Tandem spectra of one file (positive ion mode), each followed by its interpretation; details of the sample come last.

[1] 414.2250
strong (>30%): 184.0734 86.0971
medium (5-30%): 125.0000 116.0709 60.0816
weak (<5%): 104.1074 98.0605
Tentatively the lipid LPC 9:0;O (C17H36NO8P, [M+H]+). (p = 0.66). CE 27.5.
Peak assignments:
60.0816 = C3H10N+
86.0971 = C5H12N+
98.0605 = C5H8NO+
116.0709 = C5H10NO2+
125.0000 = C2H6O4P+
184.0734 = C5H15NO4P+

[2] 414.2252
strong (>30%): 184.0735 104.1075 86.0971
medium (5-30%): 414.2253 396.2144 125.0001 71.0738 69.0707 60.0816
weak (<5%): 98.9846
Tentatively the lipid LPC 9:0;O (C17H36NO8P, [M+H]+). (p = 0.82). CE 27.5.
Peak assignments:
60.0816 = C3H10N+
69.0707 = C5H9+
86.0971 = C5H12N+
98.9846 = H4O4P+
104.1075 = C5H14NO+
125.0001 = C2H6O4P+
184.0735 = C5H15NO4P+
396.2144 = C17H35NO7P+
414.2253 = C17H37NO8P+ (precursor)

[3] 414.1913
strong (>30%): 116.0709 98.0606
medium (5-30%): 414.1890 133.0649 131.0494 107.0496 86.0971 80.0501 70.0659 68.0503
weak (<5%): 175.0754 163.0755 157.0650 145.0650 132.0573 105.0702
Best ion formula, uncertain: C23H28NO6+. (p = 0.83). CE 27.5.
Peak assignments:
68.0503 = C4H6N+
70.0659 = C4H8N+
80.0501 = C5H6N+
86.0971 = C5H12N+
98.0606 = C5H8NO+
107.0496 = C7H7O+
116.0709 = C5H10NO2+
131.0494 = C9H7O+
133.0649 = C9H9O+
145.0650 = C10H9O+
414.1890 = C23H28NO6+ (precursor)

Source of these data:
Organism listed for the study: Cucurbita moschata
Instrument: Q Exactive
Title: Reference metabolome of Cucurbita moschata, several tissues, redundant spectra removed
